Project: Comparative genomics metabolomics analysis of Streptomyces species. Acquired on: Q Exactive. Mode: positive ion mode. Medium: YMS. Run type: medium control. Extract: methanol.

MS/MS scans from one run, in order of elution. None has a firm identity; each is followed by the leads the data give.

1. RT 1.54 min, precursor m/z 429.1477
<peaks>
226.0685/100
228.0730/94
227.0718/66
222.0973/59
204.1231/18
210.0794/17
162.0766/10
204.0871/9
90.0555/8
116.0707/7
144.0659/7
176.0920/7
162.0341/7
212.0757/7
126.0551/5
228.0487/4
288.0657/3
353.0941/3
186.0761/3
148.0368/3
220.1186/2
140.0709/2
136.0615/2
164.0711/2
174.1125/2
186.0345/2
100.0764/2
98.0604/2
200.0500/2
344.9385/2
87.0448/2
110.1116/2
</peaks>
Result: Neutral losses: C8H13NO5 to 226.0685. Small ions: 162.0766 C6H12NO4+, 144.0659 C6H10NO3+, 126.0551 C6H8NO2+, 116.0707 C5H10NO2+, 90.0555 C3H8NO2+. Formula: undetermined. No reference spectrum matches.

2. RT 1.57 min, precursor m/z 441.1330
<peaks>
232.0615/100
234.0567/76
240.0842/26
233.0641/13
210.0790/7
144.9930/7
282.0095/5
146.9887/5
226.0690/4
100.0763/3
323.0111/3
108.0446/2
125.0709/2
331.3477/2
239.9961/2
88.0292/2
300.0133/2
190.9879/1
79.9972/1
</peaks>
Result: Ion formula probably C14H30N2NaO8S2+. Likely class: Oxazinanes. Estimated probability 0.86.
Annotated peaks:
- m/z 144.9930 C3H6NaO3S+

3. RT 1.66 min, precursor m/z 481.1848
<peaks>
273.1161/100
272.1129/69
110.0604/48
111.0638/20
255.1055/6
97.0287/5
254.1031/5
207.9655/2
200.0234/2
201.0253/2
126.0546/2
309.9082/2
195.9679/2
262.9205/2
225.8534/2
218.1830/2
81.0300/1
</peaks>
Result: Small ions: 110.0604 C6H8NO+, 97.0287 C5H5O2+. Formula: undetermined. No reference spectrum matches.

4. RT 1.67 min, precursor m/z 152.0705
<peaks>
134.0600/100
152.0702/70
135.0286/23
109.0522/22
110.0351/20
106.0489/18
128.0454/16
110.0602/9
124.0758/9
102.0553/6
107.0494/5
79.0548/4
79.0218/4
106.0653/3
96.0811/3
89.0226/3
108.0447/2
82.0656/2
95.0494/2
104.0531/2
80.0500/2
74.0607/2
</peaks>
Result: Composition C8H10NO2+; not identified further. A better scan would help confirm this. Estimated probability 0.94.
Annotated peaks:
- m/z 152.0702 C8H10NO2+ (precursor)
- m/z 134.0600 C8H8NO+ loss of H2O
- m/z 124.0758 C7H10NO+ loss of CO
- m/z 110.0602 C6H8NO+ loss of C2H2O
- m/z 109.0522 C6H7NO+•
- m/z 102.0553 C4H8NO2+ loss of C4H2

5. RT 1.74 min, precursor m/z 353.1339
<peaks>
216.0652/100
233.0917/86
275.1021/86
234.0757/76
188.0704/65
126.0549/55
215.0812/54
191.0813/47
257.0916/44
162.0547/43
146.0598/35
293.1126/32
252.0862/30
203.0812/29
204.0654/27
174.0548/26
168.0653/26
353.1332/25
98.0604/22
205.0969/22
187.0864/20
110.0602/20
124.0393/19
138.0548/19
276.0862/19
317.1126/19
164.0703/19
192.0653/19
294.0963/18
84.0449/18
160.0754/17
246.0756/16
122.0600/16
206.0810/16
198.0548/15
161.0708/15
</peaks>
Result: Ion formula probably C16H21N2O7+. Estimated probability 0.79.
Annotated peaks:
- m/z 353.1332 C16H21N2O7+ (precursor)
- m/z 276.0862 C14H14NO5+ loss of C2H7NO2
- m/z 275.1021 C14H15N2O4+ loss of C2H6O3
- m/z 257.0916 C14H13N2O3+ loss of C2H8O4
- m/z 252.0862 C12H14NO5+
- m/z 246.0756 C13H12NO4+
- m/z 234.0757 C12H12NO4+
- m/z 233.0917 C12H13N2O3+
- m/z 216.0652 C12H10NO3+
- m/z 215.0812 C12H11N2O2+
- m/z 206.0810 C11H12NO3+
- m/z 205.0969 C11H13N2O2+
- m/z 204.0654 C11H10NO3+
- m/z 203.0812 C11H11N2O2+
- m/z 192.0653 C10H10NO3+
- m/z 191.0813 C10H11N2O2+
- m/z 188.0704 C11H10NO2+
- m/z 187.0864 C11H11N2O+
- m/z 174.0548 C10H8NO2+
- m/z 168.0653 C8H10NO3+
- m/z 164.0703 C9H10NO2+
- m/z 162.0547 C9H8NO2+
- m/z 161.0708 C9H9N2O+
- m/z 160.0754 C10H10NO+
- m/z 146.0598 C9H8NO+
- m/z 138.0548 C7H8NO2+
- m/z 126.0549 C6H8NO2+
- m/z 124.0393 C6H6NO2+
- m/z 122.0600 C7H8NO+
- m/z 110.0602 C6H8NO+
- m/z 98.0604 C5H8NO+
- m/z 84.0449 C4H6NO+

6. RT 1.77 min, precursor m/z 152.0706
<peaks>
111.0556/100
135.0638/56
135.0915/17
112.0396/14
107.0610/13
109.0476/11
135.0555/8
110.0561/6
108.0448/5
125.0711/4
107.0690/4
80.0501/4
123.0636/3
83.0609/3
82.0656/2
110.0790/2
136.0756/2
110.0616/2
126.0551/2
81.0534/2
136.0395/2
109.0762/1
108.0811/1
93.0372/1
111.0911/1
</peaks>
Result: Ion formula probably C8H10NO2+. Possibly formed in the source. Some main peaks are unassigned, so the spectrum may be mixed.

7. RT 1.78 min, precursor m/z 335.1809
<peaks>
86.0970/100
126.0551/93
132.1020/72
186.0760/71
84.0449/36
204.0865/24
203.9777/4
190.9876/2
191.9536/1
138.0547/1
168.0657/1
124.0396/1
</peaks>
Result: Ion formula probably C14H27N2O7+. Estimated probability 0.51.
Annotated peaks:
- m/z 204.0865 C8H14NO5+
- m/z 186.0760 C8H12NO4+
- m/z 132.1020 C6H14NO2+
- m/z 126.0551 C6H8NO2+
- m/z 86.0970 C5H12N+
- m/z 84.0449 C4H6NO+

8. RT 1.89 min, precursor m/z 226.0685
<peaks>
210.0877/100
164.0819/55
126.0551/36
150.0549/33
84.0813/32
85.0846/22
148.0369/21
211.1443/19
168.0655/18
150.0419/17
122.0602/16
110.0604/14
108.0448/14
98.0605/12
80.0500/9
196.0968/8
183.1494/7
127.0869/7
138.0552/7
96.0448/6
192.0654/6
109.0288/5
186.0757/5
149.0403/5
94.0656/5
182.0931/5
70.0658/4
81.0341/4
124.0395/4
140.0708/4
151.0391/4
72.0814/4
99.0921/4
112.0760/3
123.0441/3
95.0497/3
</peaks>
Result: Ion formula probably C8H13NNaO5+. Another ion of the same compound would help confirm this.

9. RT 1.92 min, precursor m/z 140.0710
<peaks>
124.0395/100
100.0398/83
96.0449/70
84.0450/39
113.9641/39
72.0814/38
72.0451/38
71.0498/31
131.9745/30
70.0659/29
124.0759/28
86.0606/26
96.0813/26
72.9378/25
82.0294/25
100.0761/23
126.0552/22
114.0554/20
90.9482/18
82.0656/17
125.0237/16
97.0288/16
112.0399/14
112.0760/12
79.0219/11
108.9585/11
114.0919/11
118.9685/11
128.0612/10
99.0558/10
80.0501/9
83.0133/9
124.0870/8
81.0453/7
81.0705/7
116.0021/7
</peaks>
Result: Ion formula probably C7H10NO2+. Estimated probability 0.78.
Annotated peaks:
- m/z 126.0552 C6H8NO2+ loss of CH2
- m/z 124.0395 C6H6NO2+ loss of CH4
- m/z 114.0554 C5H8NO2+ loss of C2H2
- m/z 112.0760 C6H10NO+ loss of CO
- m/z 112.0399 C5H6NO2+ loss of C2H4
- m/z 100.0398 C4H6NO2+ loss of C3H4
- m/z 97.0288 C5H5O2+ loss of C2H5N
- m/z 96.0813 C6H10N+ loss of CO2
- m/z 96.0449 C5H6NO+ loss of C2H4O
- m/z 86.0606 C4H8NO+ loss of C3H2O
- m/z 84.0450 C4H6NO+ loss of C3H4O
- m/z 83.0133 C4H3O2+ loss of C3H7N
- m/z 82.0656 C5H8N+ loss of C2H2O2
- m/z 82.0294 C4H4NO+ loss of C3H6O
- m/z 81.0705 C6H9+ loss of CHNO2
- m/z 80.0501 C5H6N+ loss of C2H4O2
- m/z 72.0451 C3H6NO+ loss of C4H4O
- m/z 71.0498 C4H7O+ loss of C3H3NO
- m/z 70.0659 C4H8N+ loss of C3H2O2

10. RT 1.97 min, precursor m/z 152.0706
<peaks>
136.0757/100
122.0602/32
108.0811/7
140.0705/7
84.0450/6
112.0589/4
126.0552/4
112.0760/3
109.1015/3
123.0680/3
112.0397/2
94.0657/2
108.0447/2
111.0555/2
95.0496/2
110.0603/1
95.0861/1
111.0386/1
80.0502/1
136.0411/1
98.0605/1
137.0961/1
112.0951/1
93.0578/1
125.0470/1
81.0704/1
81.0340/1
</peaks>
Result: Composition C8H10NO2+; not identified further.

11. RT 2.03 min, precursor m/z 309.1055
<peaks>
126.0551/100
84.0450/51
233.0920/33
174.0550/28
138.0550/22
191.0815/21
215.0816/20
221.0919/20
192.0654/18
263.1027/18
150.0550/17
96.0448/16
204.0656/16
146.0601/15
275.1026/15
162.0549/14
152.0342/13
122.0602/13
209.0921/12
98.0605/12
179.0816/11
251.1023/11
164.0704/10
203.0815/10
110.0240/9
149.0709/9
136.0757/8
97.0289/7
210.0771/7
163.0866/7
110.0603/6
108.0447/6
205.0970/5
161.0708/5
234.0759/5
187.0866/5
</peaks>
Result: Probably not a sample metabolite as such: calcium adduct ion, CaC6H22N4O6Na+. Estimated probability 0.57.

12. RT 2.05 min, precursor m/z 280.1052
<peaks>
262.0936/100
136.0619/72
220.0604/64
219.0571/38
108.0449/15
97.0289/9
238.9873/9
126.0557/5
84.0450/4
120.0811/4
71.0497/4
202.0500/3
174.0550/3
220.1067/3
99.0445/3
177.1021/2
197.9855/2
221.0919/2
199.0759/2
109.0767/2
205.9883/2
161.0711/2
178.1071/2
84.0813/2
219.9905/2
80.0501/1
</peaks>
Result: Small ions: 136.0619 C5H6N5+, 108.0449 C6H6NO+, 97.0289 C5H5O2+. Commonly read as 136.0619 (protonated adenine), though other structures fit. Formula: undetermined. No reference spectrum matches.

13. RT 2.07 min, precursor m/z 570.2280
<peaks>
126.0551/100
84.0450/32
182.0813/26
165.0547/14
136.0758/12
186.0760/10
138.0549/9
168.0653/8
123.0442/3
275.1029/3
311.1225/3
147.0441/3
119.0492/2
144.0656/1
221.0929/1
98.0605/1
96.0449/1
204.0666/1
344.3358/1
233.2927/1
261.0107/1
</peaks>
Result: Ion formula probably C25H36N3O12+. Estimated probability 0.51.
Annotated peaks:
- m/z 186.0760 C8H12NO4+
- m/z 182.0813 C9H12NO3+
- m/z 168.0653 C8H10NO3+
- m/z 165.0547 C9H9O3+
- m/z 138.0549 C7H8NO2+
- m/z 136.0758 C8H10NO+
- m/z 126.0551 C6H8NO2+
- m/z 84.0450 C4H6NO+

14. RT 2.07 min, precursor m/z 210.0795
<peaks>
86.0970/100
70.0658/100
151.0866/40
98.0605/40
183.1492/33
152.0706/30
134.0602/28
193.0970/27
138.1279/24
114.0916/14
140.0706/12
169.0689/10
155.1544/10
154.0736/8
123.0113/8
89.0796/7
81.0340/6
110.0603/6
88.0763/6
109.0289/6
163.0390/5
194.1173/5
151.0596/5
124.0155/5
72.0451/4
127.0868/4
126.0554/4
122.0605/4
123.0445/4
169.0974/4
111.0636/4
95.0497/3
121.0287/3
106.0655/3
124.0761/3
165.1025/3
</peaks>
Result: Ion formula probably C7H16NO4S+. Estimated probability 0.53.
Annotated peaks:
- m/z 140.0706 C7H10NO2+ loss of H6O2S
- m/z 123.0113 C3H7O3S+ loss of C4H9NO
- m/z 114.0916 C6H12NO+ loss of CH4O3S
- m/z 110.0603 C6H8NO+
- m/z 109.0289 C6H5O2+
- m/z 98.0605 C5H8NO+
- m/z 88.0763 C4H10NO+
- m/z 86.0970 C5H12N+
- m/z 81.0340 C5H5O+
- m/z 72.0451 C3H6NO+
- m/z 70.0658 C4H8N+
Chance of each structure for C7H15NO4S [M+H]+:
- 0.17 3[N-Morpholino]propane sulfonic acid, O=S(=O)(O)CCCN1CCOCC1
- 0.83 something else

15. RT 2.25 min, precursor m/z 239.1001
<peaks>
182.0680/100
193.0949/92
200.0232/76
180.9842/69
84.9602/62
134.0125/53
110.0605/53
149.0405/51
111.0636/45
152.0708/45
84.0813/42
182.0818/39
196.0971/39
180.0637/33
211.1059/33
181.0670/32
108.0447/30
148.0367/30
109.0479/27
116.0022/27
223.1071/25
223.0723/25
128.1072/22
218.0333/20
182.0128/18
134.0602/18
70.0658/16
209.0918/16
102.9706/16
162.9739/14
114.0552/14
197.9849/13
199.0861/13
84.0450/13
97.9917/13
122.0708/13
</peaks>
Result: Ion formula probably C9H16N2NaO4+. A better scan would help confirm this.
